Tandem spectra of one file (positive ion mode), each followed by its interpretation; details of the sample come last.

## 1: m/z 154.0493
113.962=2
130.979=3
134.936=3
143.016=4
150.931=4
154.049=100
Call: Ion formula probably C7H8NO3+. Eluted at 44 s.

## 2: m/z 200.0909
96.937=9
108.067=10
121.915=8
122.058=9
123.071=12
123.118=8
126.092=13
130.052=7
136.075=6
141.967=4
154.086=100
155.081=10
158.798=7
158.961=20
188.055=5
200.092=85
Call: Ion formula probably C9H14NO4+. Eluted at 44 s.
Ranked candidates for C9H13NO4 [M+H]+: Anticapsin, NC(CC1CCC(=O)C2OC12)C(=O)O, p=0.14; not listed, p=0.86
Assigned peaks: 200.092: C9H14NO4+ (precursor); 154.086: C8H12NO2+; 136.075: C8H10NO+; 126.092: C7H12NO+

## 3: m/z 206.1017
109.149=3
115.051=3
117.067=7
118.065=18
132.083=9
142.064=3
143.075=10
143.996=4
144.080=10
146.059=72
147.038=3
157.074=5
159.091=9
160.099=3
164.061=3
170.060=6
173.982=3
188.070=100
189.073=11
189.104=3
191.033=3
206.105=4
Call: No confident match or formula. Eluted at 85 s.

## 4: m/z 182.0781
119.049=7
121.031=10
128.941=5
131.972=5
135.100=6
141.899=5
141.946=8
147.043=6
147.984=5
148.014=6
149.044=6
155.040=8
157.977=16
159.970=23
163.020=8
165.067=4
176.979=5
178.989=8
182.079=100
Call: Ion formula probably C7H13NNaO3+. This scan alone may not settle the call. Eluted at 42 s.

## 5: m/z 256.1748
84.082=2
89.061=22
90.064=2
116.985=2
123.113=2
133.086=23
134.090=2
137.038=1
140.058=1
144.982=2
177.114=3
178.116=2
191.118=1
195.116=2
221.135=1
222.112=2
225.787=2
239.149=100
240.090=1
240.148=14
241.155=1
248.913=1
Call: [M+NH4]+ of C10H22O6, probably pentaethylene glycol, OCCOCCOCCOCCOCCO. This scan alone may not settle the call. Eluted at 101 s.
Ranked candidates for C10H22O6 [M+NH4]+: pentaethylene glycol, OCCOCCOCCOCCOCCO, p=0.82; not listed, p=0.18
Assigned peaks: 239.149: C10H23O6+; 133.086: C6H13O3+

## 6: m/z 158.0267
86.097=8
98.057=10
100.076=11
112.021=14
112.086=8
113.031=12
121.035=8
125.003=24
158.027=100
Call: Ion formula probably C6H8NO2S+. This scan alone may not settle the call. Eluted at 47 s.

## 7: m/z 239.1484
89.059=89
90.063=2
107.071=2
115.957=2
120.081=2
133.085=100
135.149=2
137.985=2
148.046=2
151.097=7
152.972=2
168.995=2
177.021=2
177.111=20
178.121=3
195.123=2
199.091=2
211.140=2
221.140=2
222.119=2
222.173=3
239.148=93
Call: [M+H]+ of C10H22O6, probably pentaethylene glycol, OCCOCCOCCOCCOCCO. Eluted at 102 s.
Ranked candidates for C10H22O6 [M+H]+: pentaethylene glycol, OCCOCCOCCOCCOCCO, p=0.74; not listed, p=0.26
Assigned peaks: 239.148: C10H23O6+ (precursor); 177.111: C8H17O4+; 151.097: C6H15O4+; 133.085: C6H13O3+; 89.059: C4H9O2+

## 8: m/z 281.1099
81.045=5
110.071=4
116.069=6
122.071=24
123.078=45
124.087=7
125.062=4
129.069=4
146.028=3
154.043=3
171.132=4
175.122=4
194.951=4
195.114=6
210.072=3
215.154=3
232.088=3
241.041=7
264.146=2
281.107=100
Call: By mass alone: 116.069 C5H10NO2+, 81.045 C4H5N2+. Eluted at 67 s.

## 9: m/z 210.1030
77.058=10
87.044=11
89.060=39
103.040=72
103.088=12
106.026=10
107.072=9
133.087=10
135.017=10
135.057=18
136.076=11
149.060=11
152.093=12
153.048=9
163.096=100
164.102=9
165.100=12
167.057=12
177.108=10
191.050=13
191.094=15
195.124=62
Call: Not annotated. Eluted at 53 s.

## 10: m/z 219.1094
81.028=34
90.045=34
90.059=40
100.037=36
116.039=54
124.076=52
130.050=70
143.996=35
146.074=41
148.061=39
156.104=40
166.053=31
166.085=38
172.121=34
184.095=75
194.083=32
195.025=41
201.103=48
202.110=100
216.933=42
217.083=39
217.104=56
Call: By mass alone: 130.050 C5H8NO3+, 124.076 C7H10NO+. Eluted at 56 s.

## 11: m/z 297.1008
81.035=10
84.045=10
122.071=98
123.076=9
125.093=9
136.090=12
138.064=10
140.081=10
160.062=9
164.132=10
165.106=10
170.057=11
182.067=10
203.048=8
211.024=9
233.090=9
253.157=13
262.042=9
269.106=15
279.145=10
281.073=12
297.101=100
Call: The ion is C12H17N4O3S+. This scan alone may not settle the call. Eluted at 34 s.
Assigned peaks: 297.101: C12H17N4O3S+ (precursor); 269.106: C11H17N4O2S+; 233.090: C12H13N2O3+; 203.048: C7H11N2O3S+; 170.057: C9H6N4+•; 140.081: C6H10N3O+; 122.071: C6H8N3+

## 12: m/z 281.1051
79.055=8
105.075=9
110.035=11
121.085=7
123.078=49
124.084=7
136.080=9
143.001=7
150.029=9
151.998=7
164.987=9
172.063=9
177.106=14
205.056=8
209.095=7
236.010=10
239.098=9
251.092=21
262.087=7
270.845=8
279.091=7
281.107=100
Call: [M+H]+ of C12H16N4O2S; best candidate, uncertain: Cc1ncc(Cn2c(C)c(CCO)sc2=O)c(N)n1. This scan alone may not settle the call. Eluted at 57 s.
Ranked candidates for C12H16N4O2S [M+H]+: Cc1ncc(Cn2c(C)c(CCO)sc2=O)c(N)n1, p=0.60; not listed, p=0.40
Assigned peaks: 281.107: C12H17N4O2S+ (precursor); 262.087: C12H14N4OS+•; 205.056: C11H11NOS+•; 172.063: C10H8N2O+•; 150.029: C6H4N3O2+; 123.078: C6H9N3+•; 110.035: C4H4N3O+; 79.055: C6H7+

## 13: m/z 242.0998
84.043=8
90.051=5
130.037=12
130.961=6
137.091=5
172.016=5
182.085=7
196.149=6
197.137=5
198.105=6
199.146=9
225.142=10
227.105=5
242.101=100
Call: Ion formula probably C9H17NNaO5+. This scan alone may not settle the call. Eluted at 48 s.

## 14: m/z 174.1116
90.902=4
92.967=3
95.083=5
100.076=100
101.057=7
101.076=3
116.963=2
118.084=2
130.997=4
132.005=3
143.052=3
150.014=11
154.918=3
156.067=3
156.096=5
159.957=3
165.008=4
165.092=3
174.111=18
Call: Likely formula C8H15NO3 ([M+H]+, ion C8H16NO3+). This scan alone may not settle the call. Eluted at 81 s.
Assigned peaks: 174.111: C8H16NO3+ (precursor); 100.076: C5H10NO+

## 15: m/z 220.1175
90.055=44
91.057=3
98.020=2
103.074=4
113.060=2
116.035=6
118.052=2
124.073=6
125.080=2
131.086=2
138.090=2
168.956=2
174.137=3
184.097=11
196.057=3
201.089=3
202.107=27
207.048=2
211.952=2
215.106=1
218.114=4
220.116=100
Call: Neutral losses: H2O to 202.107, 2 H2O to 184.097. Ranked ion formulas (unconfirmed): C9H18NO5+ (49% of fragment height). The first would be C9H17NO5 as [M+H]+. If C9H18NO5+: peaks explained: 202.107 C9H16NO4+, 184.097 C9H14NO3+, 116.035 C4H6NO3+, 113.060 C6H9O2+, 103.074 C5H11O2+, 90.055 C3H8NO2+. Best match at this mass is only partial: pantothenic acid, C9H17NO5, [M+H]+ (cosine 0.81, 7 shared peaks). Eluted at 49 s.

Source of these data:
Source: Homo sapiens
Mass spectrometer: maXis
Study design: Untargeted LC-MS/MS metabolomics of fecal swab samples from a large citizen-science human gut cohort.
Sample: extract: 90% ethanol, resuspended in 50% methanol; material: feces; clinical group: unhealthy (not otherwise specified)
Study: AmericanGut3K dataset
MassIVE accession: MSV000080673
